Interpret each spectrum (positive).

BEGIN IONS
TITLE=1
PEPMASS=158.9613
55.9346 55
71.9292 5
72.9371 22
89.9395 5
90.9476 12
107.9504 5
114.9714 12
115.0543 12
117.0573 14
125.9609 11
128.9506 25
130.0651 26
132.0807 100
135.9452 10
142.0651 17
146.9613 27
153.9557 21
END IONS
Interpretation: Likely inorganic or metal-containing ion. Confidence 0.80. Observed at 2.8 min.

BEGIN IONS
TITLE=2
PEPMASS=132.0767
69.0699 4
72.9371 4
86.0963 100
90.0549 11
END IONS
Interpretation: Ion formula C4H10N3O2+; adduct and structure open. Some main peaks are unassigned, so the spectrum may be mixed. Observed at 2.8 min.

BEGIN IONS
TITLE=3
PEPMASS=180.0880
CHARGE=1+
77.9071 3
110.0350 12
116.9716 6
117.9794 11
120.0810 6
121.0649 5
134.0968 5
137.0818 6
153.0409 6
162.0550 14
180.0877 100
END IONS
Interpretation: Ion formula probably C7H10N5O+. Observed at 2.5 min.

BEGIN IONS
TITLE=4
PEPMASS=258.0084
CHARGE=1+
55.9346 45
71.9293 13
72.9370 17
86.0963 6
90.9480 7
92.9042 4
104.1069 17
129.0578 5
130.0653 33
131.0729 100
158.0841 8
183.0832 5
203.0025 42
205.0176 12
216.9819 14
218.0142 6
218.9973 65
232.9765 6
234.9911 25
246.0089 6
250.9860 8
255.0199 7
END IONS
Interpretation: Probably not a sample metabolite as such: iron adduct ion, FeC11H10N2O2+. Confidence 0.83. Observed at 2.9 min.

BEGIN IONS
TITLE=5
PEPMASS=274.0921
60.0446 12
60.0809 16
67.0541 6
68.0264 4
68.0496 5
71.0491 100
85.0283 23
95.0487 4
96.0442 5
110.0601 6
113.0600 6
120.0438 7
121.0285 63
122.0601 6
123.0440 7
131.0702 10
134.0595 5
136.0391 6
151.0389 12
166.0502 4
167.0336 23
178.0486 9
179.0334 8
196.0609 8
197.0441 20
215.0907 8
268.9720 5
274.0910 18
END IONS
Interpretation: Tentatively 5-N-Acetyl-2-deoxy-2,3-didehydro-neuraminic acid, CC(=O)NC1C(O)C=C(C(=O)O)OC1C(O)C(O)CO (C11H17NO8, [M+H-H2O]+). Confidence 0.54. Observed at 2.5 min.
Fragment ions: 60.0446: C2H6NO+ | 60.0809: C3H10N+ | 67.0541: C5H7+ | 68.0496: C4H6N+ | 71.0491: C4H7O+ | 85.0283: C4H5O2+ loss of C7H11NO5 | 95.0487: C6H7O+ loss of C5H9NO6 | 96.0442: C5H6NO+ loss of C6H10O6 | 110.0601: C6H8NO+ loss of C5H8O6 | 113.0600: C6H9O2+ loss of C5H7NO5 | 120.0438: C7H6NO+ loss of C4H10O6 | 121.0285: C7H5O2+ loss of C4H11NO5 | 122.0601: C7H8NO+ loss of C4H8O6 | 123.0440: C7H7O2+ loss of C4H9NO5 | 131.0702: C6H11O3+ loss of C5H5NO4 | 134.0595: C8H8NO+ loss of C3H8O6 | 136.0391: C7H6NO2+ loss of C4H10O5 | 151.0389: C8H7O3+ loss of C3H9NO4 | 166.0502: C8H8NO3+ loss of C3H8O4 | 167.0336: C8H7O4+ loss of C3H9NO3 | 179.0334: C9H7O4+ loss of C2H9NO3 | 196.0609: C9H10NO4+ loss of C2H6O3 | 197.0441: C9H9O5+ loss of C2H7NO2 | 215.0907: C10H15O5+ loss of CHNO2 | 274.0910: C11H16NO7+ precursor
Chance of each structure: 5-N-Acetyl-2-deoxy-2,3-didehydro-neuraminic acid, CC(=O)NC1C(O)C=C(C(=O)O)OC1C(O)C(O)CO as [M+H-H2O]+: 0.54 | N-acetylneuraminate, CC(=O)NC1C(O)CC(O)(C(=O)O)OC1C(O)C(O)CO as [M+H-2H2O]+: 0.22 | something else: 0.24

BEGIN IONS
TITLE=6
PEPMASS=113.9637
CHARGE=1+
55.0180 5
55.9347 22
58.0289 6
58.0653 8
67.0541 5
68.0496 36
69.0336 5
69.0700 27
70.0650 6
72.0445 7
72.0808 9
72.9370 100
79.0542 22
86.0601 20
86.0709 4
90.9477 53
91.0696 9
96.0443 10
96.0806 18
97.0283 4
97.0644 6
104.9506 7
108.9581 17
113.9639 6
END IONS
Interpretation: Probably not a sample metabolite as such: iron adduct ion, FeC2H4NO+. Confidence 0.97. Observed at 2.6 min.

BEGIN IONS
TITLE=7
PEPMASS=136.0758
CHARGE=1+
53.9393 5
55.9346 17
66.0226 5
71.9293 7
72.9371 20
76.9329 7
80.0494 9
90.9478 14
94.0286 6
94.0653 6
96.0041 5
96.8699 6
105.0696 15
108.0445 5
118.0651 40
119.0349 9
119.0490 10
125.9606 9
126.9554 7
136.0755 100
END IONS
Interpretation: Ion formula C8H10NO+; adduct and structure open. Observed at 2.6 min.

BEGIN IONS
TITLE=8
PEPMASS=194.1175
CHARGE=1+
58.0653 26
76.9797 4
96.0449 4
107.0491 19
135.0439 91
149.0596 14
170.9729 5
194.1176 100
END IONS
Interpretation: Tentatively (4-carboxyphenyl)methyl-trimethylazanium, C[N+](C)(C)Cc1ccc(C(=O)O)cc1 (C11H16NO2, [M]+). Confidence 0.56. Observed at 2.7 min.
Fragment ions: 58.0653: C3H8N+ loss of C8H8O2 | 96.0449: C5H6NO+ loss of C6H10O | 107.0491: C7H7O+ loss of C4H9NO | 135.0439: C8H7O2+ loss of C3H9N | 149.0596: C9H9O2+ loss of C2H7N | 194.1176: C11H16NO2+ precursor
Chance of each structure for C11H16NO2 [M]+: (4-carboxyphenyl)methyl-trimethylazanium, C[N+](C)(C)Cc1ccc(C(=O)O)cc1: 0.56 | (3-carboxyphenyl)methyl-trimethylazanium, C[N+](C)(C)Cc1cccc(C(=O)O)c1: 0.06 | something else: 0.38

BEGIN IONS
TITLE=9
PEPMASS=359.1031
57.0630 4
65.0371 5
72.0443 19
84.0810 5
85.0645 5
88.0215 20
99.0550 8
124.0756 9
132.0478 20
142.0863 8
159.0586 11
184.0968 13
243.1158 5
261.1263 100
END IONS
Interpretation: Likely Phosphopantetheine, CC(C)(COP(=O)(O)O)C(O)C(=O)NCCC(=O)NCCS (C11H23N2O7PS, [M+H]+). Class: Organic phosphoric acids and derivatives. Confidence 0.80. Observed at 2.8 min.
Fragment ions: 72.0443: C3H6NO+ | 84.0810: C5H10N+ | 85.0645: C5H9O+ | 88.0215: C3H6NS+ | 99.0550: C4H7N2O+ | 124.0756: C7H10NO+ | 132.0478: C5H10NOS+ (*CCC(=O)NCCS) | 142.0863: C7H12NO2+ | 159.0586: C6H11N2OS+ | 184.0968: C9H14NO3+ loss of C2H10NO4PS | 261.1263: C11H21N2O3S+ (*CC(C)(C)C(O)C(=O)NCCC(=O)NCCS)
Chance of each structure for C11H23N2O7PS [M+H]+: Phosphopantetheine, CC(C)(COP(=O)(O)O)C(O)C(=O)NCCC(=O)NCCS: 0.80 | something else: 0.20

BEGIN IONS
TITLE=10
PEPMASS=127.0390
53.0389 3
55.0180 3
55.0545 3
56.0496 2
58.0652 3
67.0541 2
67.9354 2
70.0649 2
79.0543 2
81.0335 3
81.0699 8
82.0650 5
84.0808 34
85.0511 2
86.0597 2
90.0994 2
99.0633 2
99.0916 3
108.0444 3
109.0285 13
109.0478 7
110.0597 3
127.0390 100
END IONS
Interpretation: Losses from the precursor: H2O to 109.0285. By mass alone: 109.0285 C6H5O2+, 81.0335 C5H5O+, 79.0543 C6H7+, 67.0541 C5H7+, 55.0545 C4H7+, 55.0180 C3H3O+, 53.0389 C4H5+. Observed at 2.7 min.

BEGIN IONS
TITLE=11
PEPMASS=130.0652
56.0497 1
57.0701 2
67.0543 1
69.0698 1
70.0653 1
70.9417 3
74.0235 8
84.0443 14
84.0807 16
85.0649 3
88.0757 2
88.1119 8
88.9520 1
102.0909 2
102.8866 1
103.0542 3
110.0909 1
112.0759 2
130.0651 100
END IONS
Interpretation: Ion formula probably C9H8N+. The call may need more than this one scan. Observed at 2.5 min.

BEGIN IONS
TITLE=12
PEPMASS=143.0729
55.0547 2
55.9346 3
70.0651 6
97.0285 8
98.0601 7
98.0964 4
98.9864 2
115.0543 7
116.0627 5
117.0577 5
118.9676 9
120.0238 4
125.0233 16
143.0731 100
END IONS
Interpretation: Losses from the precursor: HCN to 116.0627. By mass alone: 115.0543 C9H7+. Observed at 2.9 min.

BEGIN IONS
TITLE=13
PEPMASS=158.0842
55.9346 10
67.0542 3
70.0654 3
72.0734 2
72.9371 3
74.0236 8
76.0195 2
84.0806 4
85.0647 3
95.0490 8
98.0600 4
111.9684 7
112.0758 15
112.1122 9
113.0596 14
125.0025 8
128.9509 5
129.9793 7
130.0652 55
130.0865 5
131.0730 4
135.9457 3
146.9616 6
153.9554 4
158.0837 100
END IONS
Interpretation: By mass alone: 130.0652 C9H8N+. Often a marker: 130.0652 (indole methylene); isomers are possible. Observed at 2.7 min.

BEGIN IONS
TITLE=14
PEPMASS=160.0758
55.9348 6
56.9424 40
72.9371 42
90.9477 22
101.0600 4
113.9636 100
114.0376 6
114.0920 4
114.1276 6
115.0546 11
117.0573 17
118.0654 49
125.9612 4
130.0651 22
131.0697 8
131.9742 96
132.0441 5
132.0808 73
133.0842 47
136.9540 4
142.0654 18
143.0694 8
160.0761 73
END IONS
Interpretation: Likely Indole-3-acetaldehyde, O=CCc1c[nH]c2ccccc12 (C10H9NO, [M+H]+). Observed at 2.9 min.

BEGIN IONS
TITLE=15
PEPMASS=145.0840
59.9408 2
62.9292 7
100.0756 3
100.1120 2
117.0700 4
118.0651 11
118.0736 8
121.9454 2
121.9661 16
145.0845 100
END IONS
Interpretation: Ion formula probably C10H10N+. The selected precursor is its M+1 isotope peak. Observed at 2.9 min.

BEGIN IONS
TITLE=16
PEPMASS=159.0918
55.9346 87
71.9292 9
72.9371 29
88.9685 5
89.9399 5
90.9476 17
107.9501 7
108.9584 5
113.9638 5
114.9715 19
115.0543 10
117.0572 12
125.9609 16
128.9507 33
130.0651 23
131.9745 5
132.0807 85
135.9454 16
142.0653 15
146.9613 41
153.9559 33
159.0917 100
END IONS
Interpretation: Likely inorganic or metal-containing ion. Confidence 0.80. Observed at 2.6 min.

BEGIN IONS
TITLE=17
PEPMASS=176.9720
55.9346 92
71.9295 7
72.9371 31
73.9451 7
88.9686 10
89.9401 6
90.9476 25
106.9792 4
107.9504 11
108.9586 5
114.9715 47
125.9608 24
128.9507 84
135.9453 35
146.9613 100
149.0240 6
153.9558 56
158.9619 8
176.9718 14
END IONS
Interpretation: Likely inorganic or metal-containing ion. Confidence 0.80. Observed at 2.8 min.

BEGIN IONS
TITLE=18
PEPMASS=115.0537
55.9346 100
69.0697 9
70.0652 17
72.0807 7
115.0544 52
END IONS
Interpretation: Not annotated. Observed at 2.9 min.

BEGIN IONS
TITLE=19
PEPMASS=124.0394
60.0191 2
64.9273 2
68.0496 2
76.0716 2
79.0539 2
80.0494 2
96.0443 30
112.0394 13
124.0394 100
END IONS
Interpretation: C6H6NO2+; most likely C6H5NO2 as [M+H]+. No structure assigned. Confidence 0.78. Observed at 2.7 min.
Fragment ions: 68.0496: C4H6N+ loss of C2O2 | 80.0494: C5H6N+ loss of CO2 | 96.0443: C5H6NO+ loss of CO | 124.0394: C6H6NO2+ precursor

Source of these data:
Source: Mus musculus
Instrument: Q Exactive
Preparation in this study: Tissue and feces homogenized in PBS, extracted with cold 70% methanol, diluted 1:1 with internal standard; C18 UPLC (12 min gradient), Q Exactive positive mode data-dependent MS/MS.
Extract: 70% methanol
Material: ileum
Dataset: BAAT knockout mouse metabolome
Repository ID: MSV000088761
